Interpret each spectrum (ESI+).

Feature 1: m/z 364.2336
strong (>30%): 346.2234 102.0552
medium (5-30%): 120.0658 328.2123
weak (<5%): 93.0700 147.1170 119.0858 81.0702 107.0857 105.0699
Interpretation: Best ion formula, uncertain: C17H34NO7+. Estimated probability 0.76. tR 3.1 min.
Peak assignments: 346.2234 C17H32NO6+ loss of H2O; 328.2123 C17H30NO5+ loss of 2 H2O; 120.0658 C4H10NO3+; 102.0552 C4H8NO2+

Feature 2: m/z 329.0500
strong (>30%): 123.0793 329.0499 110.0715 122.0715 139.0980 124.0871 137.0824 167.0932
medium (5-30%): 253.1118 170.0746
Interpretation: Fragments with one fitting formula: 124.0871 C6H10N3+, 122.0715 C6H8N3+, 110.0715 C5H8N3+. Often a marker: 110.0715 (histidine immonium); isomers are possible. tR 3.1 min.

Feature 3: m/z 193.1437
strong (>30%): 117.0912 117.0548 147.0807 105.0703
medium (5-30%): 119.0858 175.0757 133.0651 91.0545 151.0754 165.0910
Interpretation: C9H21O4+; most likely C9H20O4 as [M+H]+. No structure assigned. tR 3.3 min.

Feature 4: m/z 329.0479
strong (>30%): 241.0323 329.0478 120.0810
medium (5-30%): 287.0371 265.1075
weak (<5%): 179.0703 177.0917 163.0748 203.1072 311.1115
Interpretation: Mass differences fit C2H2O to 287.0371. Fragments with one fitting formula: 120.0810 C8H10N+. Often a marker: 120.0810 (phenylalanine immonium); isomers are possible. tR 3.3 min.

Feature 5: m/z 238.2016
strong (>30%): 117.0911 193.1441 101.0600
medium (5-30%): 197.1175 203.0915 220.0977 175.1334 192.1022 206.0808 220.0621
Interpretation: C11H28NO4+; most likely C11H24O4 as [M+NH4]+. No structure assigned. Estimated probability 0.78. tR 3.3 min.
Peak assignments: 193.1441 C9H21O4+ loss of C2H7N; 175.1334 C9H19O3+ loss of C2H9NO; 117.0911 C6H13O2+; 101.0600 C5H9O2+

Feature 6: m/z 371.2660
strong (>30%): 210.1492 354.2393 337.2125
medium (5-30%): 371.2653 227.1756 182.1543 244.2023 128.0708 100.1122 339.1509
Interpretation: [M+H]+ of C18H34N4O4, probably N'-[6-[(6-amino-6-oxohexanoyl)amino]hexyl]hexanediamide, NC(=O)CCCCC(=O)NCCCCCCNC(=O)CCCCC(N)=O. Estimated probability 0.75. tR 3.4 min.
Candidates for C18H34N4O4 [M+H]+, with the chance of each: N'-[6-[(6-amino-6-oxohexanoyl)amino]hexyl]hexanediamide, NC(=O)CCCCC(=O)NCCCCCCNC(=O)CCCCC(N)=O, p=0.75; something else, p=0.25
Peak assignments: 371.2653 C18H35N4O4+ (precursor); 354.2393 C18H32N3O4+ loss of NH3; 244.2023 C12H26N3O2+; 227.1756 C12H23N2O2+; 210.1492 C12H20NO2+; 182.1543 C11H20NO+; 128.0708 C6H10NO2+; 100.1122 C6H14N+

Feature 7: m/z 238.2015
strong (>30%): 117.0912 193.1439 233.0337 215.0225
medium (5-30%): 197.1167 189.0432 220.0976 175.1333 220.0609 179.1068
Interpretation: Best ion formula, uncertain: C11H28NO4+. Estimated probability 0.59. tR 3.4 min.
Peak assignments: 193.1439 C9H21O4+ loss of C2H7N; 175.1333 C9H19O3+ loss of C2H9NO; 117.0912 C6H13O2+

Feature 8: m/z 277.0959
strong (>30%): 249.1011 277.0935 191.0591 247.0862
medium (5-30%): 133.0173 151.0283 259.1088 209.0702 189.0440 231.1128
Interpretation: Probably not a sample metabolite as such: calcium adduct ion, CaC10H21O6+. Estimated probability 0.94. tR 3.5 min.

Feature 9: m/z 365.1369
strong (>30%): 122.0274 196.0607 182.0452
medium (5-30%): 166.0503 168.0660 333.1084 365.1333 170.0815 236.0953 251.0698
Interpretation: Mass differences fit C5H7NO3 to 236.0953. Fragments with one fitting formula: 170.0815 C8H12NO3+, 168.0660 C8H10NO3+. Tentative formulas, best first: C14H25N2O7S+ 0.37. tR 3.5 min.

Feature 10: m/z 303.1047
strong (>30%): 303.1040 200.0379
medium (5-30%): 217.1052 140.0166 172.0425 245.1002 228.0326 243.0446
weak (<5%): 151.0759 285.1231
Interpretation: Best ion formula, uncertain: C11H20NaO8+. A better scan would help confirm this. tR 3.5 min.

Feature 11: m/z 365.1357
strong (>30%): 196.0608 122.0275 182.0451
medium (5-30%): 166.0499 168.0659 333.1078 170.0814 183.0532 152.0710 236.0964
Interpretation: Fragments with one fitting formula: 170.0814 C8H12NO3+, 168.0659 C8H10NO3+, 152.0710 C8H10NO2+. tR 3.5 min.

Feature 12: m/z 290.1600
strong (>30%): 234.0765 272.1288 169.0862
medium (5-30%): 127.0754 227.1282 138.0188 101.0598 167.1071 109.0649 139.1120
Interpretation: C13H24NO6+; most likely C13H20O6 as [M+NH4]+. No structure assigned. Estimated probability 0.79. tR 3.6 min.
Peak assignments: 227.1282 C12H19O4+ loss of CH5NO2; 169.0862 C9H13O3+; 167.1071 C10H15O2+; 139.1120 C9H15O+; 127.0754 C7H11O2+; 109.0649 C7H9O+; 101.0598 C5H9O2+

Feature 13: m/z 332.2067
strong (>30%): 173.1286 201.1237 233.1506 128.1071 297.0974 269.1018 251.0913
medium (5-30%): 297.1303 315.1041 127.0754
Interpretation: Best ion formula, uncertain: C16H30NO6+. A better scan would help confirm this. tR 3.6 min.

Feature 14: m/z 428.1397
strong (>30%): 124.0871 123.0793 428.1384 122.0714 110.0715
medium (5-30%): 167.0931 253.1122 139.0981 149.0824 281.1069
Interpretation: Fragments with one fitting formula: 167.0931 C7H11N4O+, 149.0824 C7H9N4+, 139.0981 C6H11N4+, 124.0871 C6H10N3+, 122.0714 C6H8N3+, 110.0715 C5H8N3+. Often a marker: 110.0715 (histidine immonium); isomers are possible. Tentative formulas, best first: C20H22N5O4S+ 0.12. tR 3.7 min.

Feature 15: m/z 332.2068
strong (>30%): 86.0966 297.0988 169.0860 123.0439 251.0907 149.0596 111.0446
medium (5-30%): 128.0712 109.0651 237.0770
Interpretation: Best ion formula, uncertain: C16H30NO6+. A better scan would help confirm this. Estimated probability 0.77. tR 3.7 min.
Peak assignments: 169.0860 C9H13O3+; 149.0596 C9H9O2+; 128.0712 C6H10NO2+; 123.0439 C7H7O2+; 111.0446 C6H7O2+; 109.0651 C7H9O+; 86.0966 C5H12N+

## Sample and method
Sample origin: Pseudo-nitzschia galaxiae
Mass spectrometer: Q-Exactive
Extract: unfiltered
Material: culture dissolved organic matter
Data set: Pseudonitzschia Metabolomes
